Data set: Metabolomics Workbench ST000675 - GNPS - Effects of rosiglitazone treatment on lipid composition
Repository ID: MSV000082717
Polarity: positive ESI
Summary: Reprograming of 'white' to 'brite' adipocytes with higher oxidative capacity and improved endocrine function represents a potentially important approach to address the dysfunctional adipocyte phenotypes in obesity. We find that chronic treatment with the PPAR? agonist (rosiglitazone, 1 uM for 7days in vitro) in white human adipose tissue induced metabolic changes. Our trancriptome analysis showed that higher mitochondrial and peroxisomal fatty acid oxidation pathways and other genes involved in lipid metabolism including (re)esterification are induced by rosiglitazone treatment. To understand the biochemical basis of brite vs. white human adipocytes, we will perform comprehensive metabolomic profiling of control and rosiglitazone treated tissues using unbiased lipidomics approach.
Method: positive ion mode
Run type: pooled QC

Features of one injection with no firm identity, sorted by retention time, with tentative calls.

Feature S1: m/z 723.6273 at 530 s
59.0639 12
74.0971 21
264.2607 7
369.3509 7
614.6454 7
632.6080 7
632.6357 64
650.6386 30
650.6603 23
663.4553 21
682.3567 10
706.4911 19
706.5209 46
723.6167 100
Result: Composition C43H83N2O6+; not identified further. Another ion of the same compound would help confirm this.

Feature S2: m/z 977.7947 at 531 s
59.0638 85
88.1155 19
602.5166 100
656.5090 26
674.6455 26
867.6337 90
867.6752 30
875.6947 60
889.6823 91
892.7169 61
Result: Best ion formula, uncertain: C61H105N2O7+. Another ion of the same compound would help confirm this.
Peaks: m/z 602.5166 C38H68NO4+ | m/z 674.6455 C44H84NO3+ | m/z 875.6947 C55H91N2O6+ | m/z 889.6823 C56H91NO7+• | m/z 892.7169 C60H94NO4+ loss of CH11NO3

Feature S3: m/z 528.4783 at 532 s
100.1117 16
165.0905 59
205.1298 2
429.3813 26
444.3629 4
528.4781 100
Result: Best ion formula, uncertain: C35H62NO2+.
Peaks: m/z 100.1117 C6H14N+ | m/z 165.0905 C10H13O2+ | m/z 528.4781 precursor

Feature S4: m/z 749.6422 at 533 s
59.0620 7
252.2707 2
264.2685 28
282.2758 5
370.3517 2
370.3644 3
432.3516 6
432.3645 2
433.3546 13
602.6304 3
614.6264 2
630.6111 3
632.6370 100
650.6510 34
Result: Ranked ion formulas (unconfirmed): C45H85N2O6+, score 0.12.

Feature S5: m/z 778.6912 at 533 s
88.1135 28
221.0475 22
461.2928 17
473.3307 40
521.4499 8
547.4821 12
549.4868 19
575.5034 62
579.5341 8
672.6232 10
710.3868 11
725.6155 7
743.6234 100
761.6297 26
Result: Composition C48H92NO6+; not identified further. This scan alone may not settle the call.

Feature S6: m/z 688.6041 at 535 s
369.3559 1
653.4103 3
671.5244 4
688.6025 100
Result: Best ion formula, uncertain: C47H78NO2+.

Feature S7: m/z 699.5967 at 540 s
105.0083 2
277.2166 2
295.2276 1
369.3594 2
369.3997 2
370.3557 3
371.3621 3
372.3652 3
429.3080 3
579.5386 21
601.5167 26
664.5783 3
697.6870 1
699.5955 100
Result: Likely inorganic or metal-containing ion.

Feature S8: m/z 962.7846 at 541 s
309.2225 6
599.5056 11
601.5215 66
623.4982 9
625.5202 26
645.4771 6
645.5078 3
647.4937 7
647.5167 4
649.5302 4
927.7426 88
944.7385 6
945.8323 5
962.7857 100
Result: Best ion formula, uncertain: C59H105NNaO7+. Another ion of the same compound would help confirm this.
Peaks: m/z 309.2225 C22H29O+ | m/z 647.4937 C39H67O7+ | m/z 962.7857 precursor

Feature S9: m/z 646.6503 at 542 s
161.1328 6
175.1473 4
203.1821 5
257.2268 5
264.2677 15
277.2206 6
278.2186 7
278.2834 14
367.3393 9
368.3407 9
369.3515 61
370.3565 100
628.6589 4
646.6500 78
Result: Composition C43H84NO2+; not identified further. Another ion of the same compound would help confirm this.

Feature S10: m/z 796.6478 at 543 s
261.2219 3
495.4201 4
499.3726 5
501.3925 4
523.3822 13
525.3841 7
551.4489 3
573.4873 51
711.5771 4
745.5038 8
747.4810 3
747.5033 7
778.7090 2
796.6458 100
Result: Best ion formula, uncertain: C50H86NO6+.
Peaks: m/z 261.2219 C18H29O+ | m/z 495.4201 C34H55O2+ | m/z 501.3925 C32H53O4+ | m/z 523.3822 C34H51O4+ | m/z 525.3841 C33H51NO4+• | m/z 551.4489 C37H59O3+ | m/z 573.4873 C37H65O4+ | m/z 711.5771 C49H75O3+ loss of CH11NO3 | m/z 796.6458 precursor

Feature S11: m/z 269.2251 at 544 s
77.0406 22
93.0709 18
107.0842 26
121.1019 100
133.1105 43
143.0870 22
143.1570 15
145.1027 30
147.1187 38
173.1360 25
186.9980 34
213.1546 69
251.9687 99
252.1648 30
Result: Fragments with one fitting formula: 121.1019 C9H13+, 93.0709 C7H9+.

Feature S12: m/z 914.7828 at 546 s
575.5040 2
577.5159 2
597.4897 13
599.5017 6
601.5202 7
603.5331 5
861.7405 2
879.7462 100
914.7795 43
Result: Best ion formula, uncertain: C57H104NO7+.
Peaks: m/z 597.4897 C39H65O4+ | m/z 599.5017 C39H67O4+ | m/z 601.5202 C39H69O4+ | m/z 603.5331 C39H71O4+ | m/z 879.7462 C57H99O6+ loss of H2O + NH3 | m/z 914.7795 precursor

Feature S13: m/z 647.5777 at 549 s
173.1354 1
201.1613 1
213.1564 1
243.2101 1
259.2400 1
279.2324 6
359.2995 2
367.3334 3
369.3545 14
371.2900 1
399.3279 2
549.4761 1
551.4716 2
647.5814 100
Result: C45H75O2+; most likely C45H74O2 as [M+H]+. No structure assigned.
Peaks: m/z 243.2101 C18H27+ | m/z 279.2324 C18H31O2+ | m/z 369.3545 C27H45+ | m/z 399.3279 C27H43O2+ | m/z 647.5814 precursor

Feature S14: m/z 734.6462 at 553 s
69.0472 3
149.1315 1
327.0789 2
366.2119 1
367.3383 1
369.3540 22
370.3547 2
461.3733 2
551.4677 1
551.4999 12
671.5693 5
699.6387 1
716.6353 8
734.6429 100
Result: Best ion formula, uncertain: C49H84NO3+.
Peaks: m/z 367.3383 C27H43+ | m/z 369.3540 C27H45+ | m/z 716.6353 C49H82NO2+ loss of H2O | m/z 734.6429 precursor

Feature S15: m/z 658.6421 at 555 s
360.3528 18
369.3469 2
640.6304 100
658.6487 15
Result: Likely inorganic or metal-containing ion. This scan alone may not settle the call.

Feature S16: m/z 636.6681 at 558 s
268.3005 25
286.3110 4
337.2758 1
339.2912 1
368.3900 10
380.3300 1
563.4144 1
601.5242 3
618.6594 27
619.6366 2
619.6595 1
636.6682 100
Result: [M+H]+ of C42H85NO2; a weak lead is N-[(2S,3R)-3-hydroxyoctadecan-2-yl]tetracosanamide, CCCCCCCCCCCCCCCCCCCCCCCC(=O)NC(C)C(O)CCCCCCCCCCCCCCC or something close to it.
Peaks: m/z 268.3005 C18H38N+ | m/z 286.3110 C18H40NO+ | m/z 368.3900 C24H50NO+ | m/z 618.6594 C42H84NO+ loss of H2O | m/z 619.6366 C42H83O2+ loss of NH3 | m/z 636.6682 precursor
Possible structures for C42H85NO2 [M+H]+ (probability): N-[(2S,3R)-3-hydroxyoctadecan-2-yl]tetracosanamide, CCCCCCCCCCCCCCCCCCCCCCCC(=O)NC(C)C(O)CCCCCCCCCCCCCCC (0.53) | N-(1-hydroxyoctadecan-2-yl)tetracosanamide, CCCCCCCCCCCCCCCCCCCCCCCC(=O)NC(CO)CCCCCCCCCCCCCCCC (0.05) | something else (0.42)

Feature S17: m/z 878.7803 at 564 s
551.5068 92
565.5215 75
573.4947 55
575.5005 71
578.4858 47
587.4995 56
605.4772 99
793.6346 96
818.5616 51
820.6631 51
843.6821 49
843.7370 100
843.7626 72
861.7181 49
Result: Best ion formula, uncertain: C54H104NO7+. This scan alone may not settle the call.

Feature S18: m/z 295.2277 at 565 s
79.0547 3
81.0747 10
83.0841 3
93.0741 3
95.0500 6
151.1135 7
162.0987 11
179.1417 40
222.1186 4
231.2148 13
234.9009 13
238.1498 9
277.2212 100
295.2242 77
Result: Fragments with one fitting formula: 151.1135 C10H15O+, 95.0500 C6H7O+.

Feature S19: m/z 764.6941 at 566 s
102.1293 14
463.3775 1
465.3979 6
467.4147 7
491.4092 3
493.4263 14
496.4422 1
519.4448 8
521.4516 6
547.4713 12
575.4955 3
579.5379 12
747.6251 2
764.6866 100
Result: Fragments with one fitting formula: 102.1293 C6H16N+.

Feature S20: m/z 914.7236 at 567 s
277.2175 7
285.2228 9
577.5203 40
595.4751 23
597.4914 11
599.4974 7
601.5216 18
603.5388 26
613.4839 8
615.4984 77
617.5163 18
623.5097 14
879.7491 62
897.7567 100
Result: Best ion formula, uncertain: C59H96NO6+.
Peaks: m/z 277.2175 C18H29O2+ | m/z 285.2228 C20H29O+ | m/z 577.5203 C37H69O4+ | m/z 595.4751 C39H63O4+ | m/z 597.4914 C39H65O4+ | m/z 601.5216 C39H69O4+ | m/z 603.5388 C39H71O4+ | m/z 613.4839 C39H65O5+ | m/z 615.4984 C39H67O5+ | m/z 617.5163 C39H69O5+

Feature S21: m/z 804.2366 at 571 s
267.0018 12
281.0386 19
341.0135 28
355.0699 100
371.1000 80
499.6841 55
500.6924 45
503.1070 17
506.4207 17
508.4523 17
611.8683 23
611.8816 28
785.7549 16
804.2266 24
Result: Likely siloxane background ion. This scan alone may not settle the call.

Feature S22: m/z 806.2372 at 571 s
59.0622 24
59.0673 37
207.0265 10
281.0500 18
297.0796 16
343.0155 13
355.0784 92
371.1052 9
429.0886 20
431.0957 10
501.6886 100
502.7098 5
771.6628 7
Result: Best ion formula, uncertain: C33H44NO22+.

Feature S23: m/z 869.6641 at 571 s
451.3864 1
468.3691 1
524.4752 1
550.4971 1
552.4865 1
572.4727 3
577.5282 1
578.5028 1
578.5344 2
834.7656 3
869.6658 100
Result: Composition C55H90NaO6+; not identified further. Another ion of the same compound would help confirm this.

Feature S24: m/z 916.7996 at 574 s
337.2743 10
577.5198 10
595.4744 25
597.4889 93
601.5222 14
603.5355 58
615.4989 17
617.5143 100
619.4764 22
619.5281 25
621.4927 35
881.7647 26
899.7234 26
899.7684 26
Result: C57H106NO7+; most likely C57H102O7 as [M+NH4]+. No structure assigned.
Peaks: m/z 337.2743 C21H37O3+ | m/z 577.5198 C37H69O4+ | m/z 601.5222 C39H69O4+ | m/z 603.5355 C39H71O4+ | m/z 615.4989 C39H67O5+ | m/z 617.5143 C39H69O5+ | m/z 619.5281 C39H71O5+ | m/z 881.7647 C57H101O6+ loss of H2O + NH3 | m/z 899.7684 C57H103O7+ loss of NH3

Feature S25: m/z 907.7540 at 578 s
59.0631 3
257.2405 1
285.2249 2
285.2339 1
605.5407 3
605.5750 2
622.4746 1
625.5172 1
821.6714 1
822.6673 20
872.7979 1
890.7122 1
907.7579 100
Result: Best ion formula, uncertain: C57H99N2O6+. Another ion of the same compound would help confirm this.
Peaks: m/z 605.5407 C41H69N2O+ | m/z 821.6714 C53H89O6+ loss of C4H10N2 | m/z 822.6673 C52H88NO6+ loss of C5H11N | m/z 907.7579 precursor

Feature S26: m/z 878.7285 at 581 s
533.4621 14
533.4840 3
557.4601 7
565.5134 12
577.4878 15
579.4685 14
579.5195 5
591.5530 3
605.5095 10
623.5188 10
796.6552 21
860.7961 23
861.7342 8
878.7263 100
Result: Best ion formula, uncertain: C56H96NO6+.
Peaks: m/z 533.4840 C34H63NO3+• | m/z 557.4601 C36H61O4+ | m/z 579.5195 C40H67O2+ | m/z 591.5530 C42H71O+ | m/z 623.5188 C37H69NO6+• | m/z 796.6552 C51H88O6+• | m/z 878.7263 precursor

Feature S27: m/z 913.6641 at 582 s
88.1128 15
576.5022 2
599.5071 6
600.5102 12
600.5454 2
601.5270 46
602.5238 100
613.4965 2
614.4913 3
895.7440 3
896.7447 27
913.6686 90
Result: Best ion formula, uncertain: C57H94KO6+.
Peaks: m/z 599.5071 C39H67O4+ | m/z 600.5102 C39H68O4+• | m/z 602.5238 C41H71K+• | m/z 913.6686 precursor

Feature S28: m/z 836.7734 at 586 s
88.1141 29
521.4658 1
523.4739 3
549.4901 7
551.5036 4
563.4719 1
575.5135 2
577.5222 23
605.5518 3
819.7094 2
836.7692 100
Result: Composition C52H102NO6+; not identified further. Class: Glycerolipids.
Peaks: m/z 523.4739 C33H63O4+ | m/z 549.4901 C35H65O4+ | m/z 551.5036 C35H67O4+ | m/z 577.5222 C37H69O4+ | m/z 605.5518 C39H73O4+ | m/z 836.7692 precursor

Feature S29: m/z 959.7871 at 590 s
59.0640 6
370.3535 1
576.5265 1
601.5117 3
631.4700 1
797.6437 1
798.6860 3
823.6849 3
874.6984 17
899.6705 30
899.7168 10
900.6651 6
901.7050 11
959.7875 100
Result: Composition C61H103N2O6+; not identified further. Another ion of the same compound would help confirm this.
Peaks: m/z 601.5117 C41H65N2O+ | m/z 823.6849 C53H91O6+ | m/z 874.6984 C56H92NO6+ loss of C5H11N | m/z 899.7168 C59H95O6+ loss of C2H8N2 | m/z 901.7050 C57H93N2O6+ loss of C4H10 | m/z 959.7875 precursor
